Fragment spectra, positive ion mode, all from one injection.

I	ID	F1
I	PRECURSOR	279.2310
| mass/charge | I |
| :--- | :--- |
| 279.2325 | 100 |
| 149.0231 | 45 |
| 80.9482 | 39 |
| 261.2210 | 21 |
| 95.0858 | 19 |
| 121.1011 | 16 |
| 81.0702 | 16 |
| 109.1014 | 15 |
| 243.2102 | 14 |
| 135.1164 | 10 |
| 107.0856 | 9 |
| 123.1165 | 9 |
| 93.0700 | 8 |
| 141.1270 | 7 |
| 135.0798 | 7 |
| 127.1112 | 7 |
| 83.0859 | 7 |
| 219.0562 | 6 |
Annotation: Composition C18H31O2+; not identified further. Likely class: Fatty Acyls. (p = 1.00). tR 1.0 min. CE 25.
Fragment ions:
- m/z 279.2325 C18H31O2+ (precursor)
- m/z 261.2210 C18H29O+ (loss of H2O)
- m/z 243.2102 C18H27+ (loss of 2 H2O)
- m/z 141.1270 C9H17O+
- m/z 135.1164 C10H15+
- m/z 135.0798 C9H11O+
- m/z 127.1112 C8H15O+
- m/z 123.1165 C9H15+
- m/z 121.1011 C9H13+
- m/z 109.1014 C8H13+
- m/z 107.0856 C8H11+
- m/z 95.0858 C7H11+
- m/z 93.0700 C7H9+
- m/z 83.0859 C6H11+
- m/z 81.0702 C6H9+

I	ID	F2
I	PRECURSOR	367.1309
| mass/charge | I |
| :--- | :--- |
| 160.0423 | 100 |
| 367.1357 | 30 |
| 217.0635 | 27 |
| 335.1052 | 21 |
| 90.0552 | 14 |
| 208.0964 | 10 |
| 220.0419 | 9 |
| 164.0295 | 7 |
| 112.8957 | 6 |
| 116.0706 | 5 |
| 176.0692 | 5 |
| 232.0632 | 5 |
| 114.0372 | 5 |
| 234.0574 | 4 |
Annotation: [M+H]+ of C17H22N2O5S; best candidate, uncertain: COC(=O)C(NC(=O)Cc1ccccc1)C1NC(C(=O)O)C(C)(C)S1. This scan alone may not settle the call. (p = 0.66). tR 1.0 min. CE 25.
Fragment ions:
- m/z 367.1357 C17H23N2O5S+ (precursor)
- m/z 335.1052 C16H19N2O4S+ (loss of CH4O)
- m/z 220.0419 C11H10NO2S+
- m/z 217.0635 C8H13N2O3S+
- m/z 208.0964 C11H14NO3+
- m/z 160.0423 C6H10NO2S+
- m/z 116.0706 C5H10NO2+
- m/z 114.0372 C5H8NS+
- m/z 90.0552 C3H8NO2+
Ranked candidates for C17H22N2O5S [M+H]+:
- COC(=O)C(NC(=O)Cc1ccccc1)C1NC(C(=O)O)C(C)(C)S1 (0.66)
- none of these (0.34)

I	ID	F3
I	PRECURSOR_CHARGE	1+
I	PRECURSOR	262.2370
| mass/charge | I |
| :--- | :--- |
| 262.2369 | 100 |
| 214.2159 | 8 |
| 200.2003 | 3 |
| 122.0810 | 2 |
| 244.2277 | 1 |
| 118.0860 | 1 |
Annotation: C14H32NO3+; most likely C14H31NO3 as [M+H]+. No structure assigned. (p = 0.83). tR 1.0 min. CE 25.
Fragment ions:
- m/z 262.2369 C14H32NO3+ (precursor)
- m/z 244.2277 C14H30NO2+ (loss of H2O)
- m/z 214.2159 C13H28NO+ (loss of CH4O2)
- m/z 200.2003 C12H26NO+ (loss of C2H6O2)
- m/z 122.0810 C4H12NO3+
- m/z 118.0860 C5H12NO2+
Ranked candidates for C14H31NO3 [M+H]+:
- N,N-bis(2-hydroxyethyl)decan-1-amine oxide, CCCCCCCCCC[N+]([O-])(CCO)CCO (0.49)
- none of these (0.51)

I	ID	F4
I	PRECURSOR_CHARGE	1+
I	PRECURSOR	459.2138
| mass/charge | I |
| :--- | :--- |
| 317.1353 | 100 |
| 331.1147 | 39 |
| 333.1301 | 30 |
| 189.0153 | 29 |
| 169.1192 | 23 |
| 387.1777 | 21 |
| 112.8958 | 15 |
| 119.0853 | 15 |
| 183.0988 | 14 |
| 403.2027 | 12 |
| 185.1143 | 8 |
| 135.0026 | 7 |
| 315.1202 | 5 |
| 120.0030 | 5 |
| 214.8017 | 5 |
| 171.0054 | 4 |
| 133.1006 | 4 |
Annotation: Best ion formula, uncertain: C24H36KO6+. This ion alone may not settle the call. tR 1.0 min. CE 25.

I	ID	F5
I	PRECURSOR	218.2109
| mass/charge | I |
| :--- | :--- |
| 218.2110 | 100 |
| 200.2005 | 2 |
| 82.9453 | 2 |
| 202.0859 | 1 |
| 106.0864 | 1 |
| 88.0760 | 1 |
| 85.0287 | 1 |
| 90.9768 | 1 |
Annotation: Composition C12H28NO2+; not identified further. tR 1.0 min. CE 25.

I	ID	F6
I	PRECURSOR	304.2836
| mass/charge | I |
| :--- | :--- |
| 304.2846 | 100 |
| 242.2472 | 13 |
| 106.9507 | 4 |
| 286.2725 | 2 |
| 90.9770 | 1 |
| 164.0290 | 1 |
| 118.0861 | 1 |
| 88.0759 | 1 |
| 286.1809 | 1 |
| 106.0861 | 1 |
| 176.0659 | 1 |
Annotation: Best ion formula, uncertain: C17H38NO3+. This scan alone may not settle the call. (p = 0.82). tR 1.0 min. CE 25.
Fragment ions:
- m/z 304.2846 C17H38NO3+ (precursor)
- m/z 242.2472 C15H32NO+ (loss of C2H6O2)
- m/z 118.0861 C5H12NO2+
- m/z 106.0861 C4H12NO2+
- m/z 88.0759 C4H10NO+

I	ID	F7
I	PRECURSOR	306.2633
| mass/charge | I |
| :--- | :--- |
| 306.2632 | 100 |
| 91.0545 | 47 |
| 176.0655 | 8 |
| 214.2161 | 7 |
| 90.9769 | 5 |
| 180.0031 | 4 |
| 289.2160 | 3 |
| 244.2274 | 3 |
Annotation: C16H36NO4+; most likely C16H35NO4 as [M+H]+. No structure assigned. This scan alone may not settle the call. (p = 0.90). tR 1.0 min. CE 25.
Fragment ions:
- m/z 306.2632 C16H36NO4+ (precursor)
- m/z 244.2274 C14H30NO2+ (loss of C2H6O2)
- m/z 214.2161 C13H28NO+ (loss of C3H8O3)
- m/z 91.0545 C7H7+
Ranked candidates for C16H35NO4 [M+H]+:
- 2-[2-[2-(2-hydroxyethoxy)ethyl-octylamino]ethoxy]ethanol, CCCCCCCCN(CCOCCO)CCOCCO (0.24)
- OCCCCCCCCCCN(CCO)CCOCCO (in silico) (0.09)
- none of these (0.67)

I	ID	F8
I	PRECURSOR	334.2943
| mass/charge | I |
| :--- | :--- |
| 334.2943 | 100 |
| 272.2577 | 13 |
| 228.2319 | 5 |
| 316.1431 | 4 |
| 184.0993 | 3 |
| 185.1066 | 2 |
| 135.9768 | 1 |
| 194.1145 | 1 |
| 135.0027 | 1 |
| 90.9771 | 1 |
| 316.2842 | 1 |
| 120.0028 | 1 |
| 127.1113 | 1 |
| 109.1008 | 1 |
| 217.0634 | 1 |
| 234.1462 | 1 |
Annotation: C18H40NO4+; most likely C18H39NO4 as [M+H]+. No structure assigned. This scan alone may not settle the call. (p = 0.88) The spectrum may be mixed. tR 1.1 min. CE 25.
Fragment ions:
- m/z 334.2943 C18H40NO4+ (precursor)
- m/z 316.2842 C18H38NO3+ (loss of H2O)
- m/z 272.2577 C16H34NO2+ (loss of C2H6O2)
- m/z 228.2319 C14H30NO+
- m/z 127.1113 C8H15O+
- m/z 109.1008 C8H13+
Ranked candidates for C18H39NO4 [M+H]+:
- CCCCCCCCCCCC[N+]([O-])(CCO)CCOCCO (in silico) (0.11)
- 3-[2,3-dihydroxypropyl(dodecyl)amino]propane-1,2-diol, CCCCCCCCCCCCN(CC(O)CO)CC(O)CO (0.10)
- none of these (0.79)

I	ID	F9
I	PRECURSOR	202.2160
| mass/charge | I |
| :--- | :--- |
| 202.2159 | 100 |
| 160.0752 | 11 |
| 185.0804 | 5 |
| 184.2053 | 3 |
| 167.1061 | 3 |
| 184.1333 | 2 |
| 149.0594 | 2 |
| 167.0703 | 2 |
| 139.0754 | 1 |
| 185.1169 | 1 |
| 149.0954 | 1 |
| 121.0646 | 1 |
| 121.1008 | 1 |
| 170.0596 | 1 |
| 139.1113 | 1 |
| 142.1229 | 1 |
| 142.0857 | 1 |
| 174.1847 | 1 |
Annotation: Precursor loses H2O to 184.2053. tR 1.1 min. CE 25.

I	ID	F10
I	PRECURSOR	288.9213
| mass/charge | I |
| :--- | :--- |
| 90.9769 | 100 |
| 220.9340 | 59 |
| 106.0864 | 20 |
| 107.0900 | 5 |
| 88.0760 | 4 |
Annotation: Reads as inorganic or metal-containing ion. (p = 0.80). tR 1.1 min. CE 25.

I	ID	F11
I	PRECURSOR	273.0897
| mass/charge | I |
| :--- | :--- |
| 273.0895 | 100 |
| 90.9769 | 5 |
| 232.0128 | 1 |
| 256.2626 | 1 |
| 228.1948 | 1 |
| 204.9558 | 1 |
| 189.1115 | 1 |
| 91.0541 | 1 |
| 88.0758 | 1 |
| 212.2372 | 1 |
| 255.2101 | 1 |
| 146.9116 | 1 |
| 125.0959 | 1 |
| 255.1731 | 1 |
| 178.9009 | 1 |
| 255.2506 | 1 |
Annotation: By mass alone: 125.0959 C8H13O+, 91.0541 C7H7+, 88.0758 C4H10NO+. tR 1.1 min. CE 25.

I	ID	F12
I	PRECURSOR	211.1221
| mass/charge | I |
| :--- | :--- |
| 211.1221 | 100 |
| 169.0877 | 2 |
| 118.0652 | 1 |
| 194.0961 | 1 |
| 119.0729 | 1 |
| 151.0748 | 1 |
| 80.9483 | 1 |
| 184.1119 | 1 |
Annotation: C14H15N2+; most likely C14H14N2 as [M+H]+. No structure assigned. (p = 0.93). tR 1.1 min. CE 25.
Fragment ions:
- m/z 211.1221 C14H15N2+ (precursor)
- m/z 194.0961 C14H12N+ (loss of NH3)
- m/z 184.1119 C13H14N+ (loss of HCN)
- m/z 119.0729 C8H9N+•
- m/z 118.0652 C8H8N+ (loss of C6H7N)
Ranked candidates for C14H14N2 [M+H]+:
- 4-[(E)-2-(4-aminophenyl)ethenyl]aniline, Nc1ccc(C=Cc2ccc(N)cc2)cc1 (0.25)
- none of these (0.75)

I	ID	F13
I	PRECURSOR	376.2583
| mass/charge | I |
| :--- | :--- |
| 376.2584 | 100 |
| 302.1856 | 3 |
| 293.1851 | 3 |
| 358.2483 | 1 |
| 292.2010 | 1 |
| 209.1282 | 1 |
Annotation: [M+H]+ of C21H33N3O3, probably CC(C)(C)C(=O)Nc1cc(NC(=O)C(C)(C)C)cc(NC(=O)C(C)(C)C)c1. Likely class: Benzene and substituted derivatives. (p = 0.75). tR 1.1 min. CE 25.
Fragment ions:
- m/z 376.2584 C21H34N3O3+ (precursor)
- m/z 358.2483 C21H32N3O2+ (loss of H2O)
- m/z 302.1856 C17H24N3O2+ (loss of C4H10O)
- m/z 209.1282 C11H17N2O2+
Ranked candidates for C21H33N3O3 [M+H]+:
- CC(C)(C)C(=O)Nc1cc(NC(=O)C(C)(C)C)cc(NC(=O)C(C)(C)C)c1 (0.75)
- none of these (0.25)

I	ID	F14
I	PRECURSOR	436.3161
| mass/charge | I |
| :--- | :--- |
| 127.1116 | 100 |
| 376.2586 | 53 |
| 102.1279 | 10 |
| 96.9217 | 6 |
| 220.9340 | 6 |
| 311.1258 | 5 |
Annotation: Best ion formula, uncertain: C24H42N3O4+. (p = 0.74). tR 1.1 min. CE 25.
Fragment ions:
- m/z 376.2586 C21H34N3O3+ (loss of C3H8O)
- m/z 127.1116 C8H15O+
- m/z 102.1279 C6H16N+

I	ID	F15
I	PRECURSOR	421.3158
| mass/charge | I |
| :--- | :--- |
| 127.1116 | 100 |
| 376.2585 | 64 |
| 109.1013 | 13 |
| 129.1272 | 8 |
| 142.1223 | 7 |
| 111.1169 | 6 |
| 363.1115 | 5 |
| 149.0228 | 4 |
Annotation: Precursor loses C2H7N to 376.2585. By mass alone: 142.1223 C8H16NO+, 129.1272 C8H17O+, 127.1116 C8H15O+, 111.1169 C8H15+, 109.1013 C8H13+. tR 1.1 min. CE 25.

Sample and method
Organism: Homo sapiens
Acquired on: ABI Sciex 6600 TripleTOF
Material: Cultured cells
Genotype: wild type
Strain: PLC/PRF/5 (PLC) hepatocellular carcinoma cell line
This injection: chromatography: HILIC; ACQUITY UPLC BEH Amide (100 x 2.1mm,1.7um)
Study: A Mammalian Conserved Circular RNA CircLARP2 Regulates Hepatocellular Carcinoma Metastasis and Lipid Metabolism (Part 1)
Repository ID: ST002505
